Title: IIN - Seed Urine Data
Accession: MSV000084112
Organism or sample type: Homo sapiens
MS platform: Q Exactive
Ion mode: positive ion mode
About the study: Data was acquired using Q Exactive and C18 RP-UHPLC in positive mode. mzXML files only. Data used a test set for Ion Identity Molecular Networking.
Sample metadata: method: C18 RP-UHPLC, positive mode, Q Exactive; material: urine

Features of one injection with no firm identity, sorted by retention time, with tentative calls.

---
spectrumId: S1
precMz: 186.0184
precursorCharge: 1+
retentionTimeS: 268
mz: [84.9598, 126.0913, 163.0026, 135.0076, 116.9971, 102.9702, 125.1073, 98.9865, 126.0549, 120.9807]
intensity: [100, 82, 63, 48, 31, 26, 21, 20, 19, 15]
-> No confident match or formula.

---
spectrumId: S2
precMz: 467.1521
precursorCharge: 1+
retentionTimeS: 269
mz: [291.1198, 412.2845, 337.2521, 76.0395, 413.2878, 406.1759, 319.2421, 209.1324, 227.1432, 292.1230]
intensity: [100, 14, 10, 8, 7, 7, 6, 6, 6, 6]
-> Likely formula C20H28O11 ([M+Na]+, ion C20H28NaO11+). (p = 0.83).
Peak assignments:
291.1198 C14H20NaO5+ (loss of C6H8O6)
227.1432 C16H19O+
209.1324 C16H17+
Candidates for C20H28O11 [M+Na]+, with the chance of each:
CC12CCC(C(=O)OC3OC(C(=O)O)C(O)C(O)C3O)C(CCC(=O)O)C1CCC2=O (0.24)
something else (0.76)

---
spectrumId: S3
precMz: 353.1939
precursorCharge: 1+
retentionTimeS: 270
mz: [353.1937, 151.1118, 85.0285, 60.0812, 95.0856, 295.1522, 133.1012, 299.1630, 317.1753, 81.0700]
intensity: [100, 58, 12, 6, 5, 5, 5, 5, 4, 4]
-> Likely formula C17H30O6 ([M+Na]+, ion C17H30NaO6+). This ion alone may not settle the call. (p = 0.86).
Peak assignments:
353.1937 precursor
295.1522 C14H24NaO5+ (loss of C3H6O)
151.1118 C10H15O+
133.1012 C10H13+
95.0856 C7H11+
85.0285 C4H5O2+
81.0700 C6H9+

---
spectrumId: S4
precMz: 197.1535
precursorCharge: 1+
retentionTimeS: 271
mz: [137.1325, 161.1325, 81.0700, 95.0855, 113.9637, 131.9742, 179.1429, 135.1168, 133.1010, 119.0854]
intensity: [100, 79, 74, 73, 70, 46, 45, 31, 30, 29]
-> Losses from the precursor: H2O to 179.1429, 2 H2O to 161.1325, C2H4O2 to 137.1325. By mass alone: 137.1325 C10H17+, 135.1168 C10H15+, 95.0855 C7H11+, 81.0700 C6H9+.

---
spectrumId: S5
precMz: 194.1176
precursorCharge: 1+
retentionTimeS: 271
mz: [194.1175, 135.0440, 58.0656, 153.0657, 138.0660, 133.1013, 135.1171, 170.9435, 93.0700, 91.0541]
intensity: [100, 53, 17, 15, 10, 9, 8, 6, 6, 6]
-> Likely formula C11H15NO2 ([M+H]+, ion C11H16NO2+). (p = 0.77).
Peak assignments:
194.1175 precursor
135.1171 C10H15+ (loss of CHNO2)
135.0440 C8H7O2+ (loss of C3H9N)
133.1013 C10H13+ (loss of CH3NO2)
93.0700 C7H9+ (loss of C4H7NO2)
91.0541 C7H7+ (loss of C4H9NO2)
58.0656 C3H8N+ (loss of C8H8O2)

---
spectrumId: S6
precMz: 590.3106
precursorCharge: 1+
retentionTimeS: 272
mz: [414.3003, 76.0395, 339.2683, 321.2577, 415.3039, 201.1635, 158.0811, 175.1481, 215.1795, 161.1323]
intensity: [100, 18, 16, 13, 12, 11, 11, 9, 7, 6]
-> Formula candidates: C35H44NO7+, score 0.62; C27H48N3O9S+, score 0.25; C28H49NO10P+, score 0.08. If C35H44NO7+: fragments: 339.2683 C24H35O+, 321.2577 C24H33+, 215.1795 C16H23+, 201.1635 C15H21+, 175.1481 C13H19+, 161.1323 C12H17+, 158.0811 C7H12NO3+, 76.0395 C2H6NO2+.

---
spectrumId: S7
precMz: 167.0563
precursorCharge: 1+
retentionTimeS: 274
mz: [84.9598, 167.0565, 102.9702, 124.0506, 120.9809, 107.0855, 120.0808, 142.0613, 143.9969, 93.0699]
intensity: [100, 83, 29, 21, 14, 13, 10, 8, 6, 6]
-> Likely formula C6H6N4O2 ([M+H]+, ion C6H7N4O2+). Some main peaks are unassigned, so the spectrum may be mixed.

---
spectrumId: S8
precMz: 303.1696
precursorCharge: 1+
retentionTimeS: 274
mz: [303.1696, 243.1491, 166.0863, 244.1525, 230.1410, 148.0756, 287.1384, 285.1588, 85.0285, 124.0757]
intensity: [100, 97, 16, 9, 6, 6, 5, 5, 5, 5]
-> Tentatively CCC1=C(C)C(=O)NC1=Cc1[nH]c(C)c(CCC(=O)O)c1C or a related isomer (C17H22N2O3, [M+H]+). (p = 0.52).
Peak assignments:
303.1696 precursor
287.1384 C16H19N2O3+ (loss of CH4)
285.1588 C17H21N2O2+ (loss of H2O)
243.1491 C15H19N2O+ (loss of C2H4O2)
166.0863 C9H12NO2+ (loss of C8H11NO)
148.0756 C9H10NO+ (loss of C8H13NO2)
124.0757 C7H10NO+ (loss of C10H13NO2)
85.0285 C4H5O2+
Candidates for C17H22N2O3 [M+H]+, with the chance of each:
CCC1=C(C)C(=O)NC1=Cc1[nH]c(C)c(CCC(=O)O)c1C (0.29)
CCC1=C(CC)C(=Cc2[nH]cc(CCC(=O)O)c2C)NC1=O (0.05)
CCC1=C(C)C(=O)NC1=Cc1cc(C)c(CCCC(=O)O)[nH]1 (0.04)
something else (0.62)
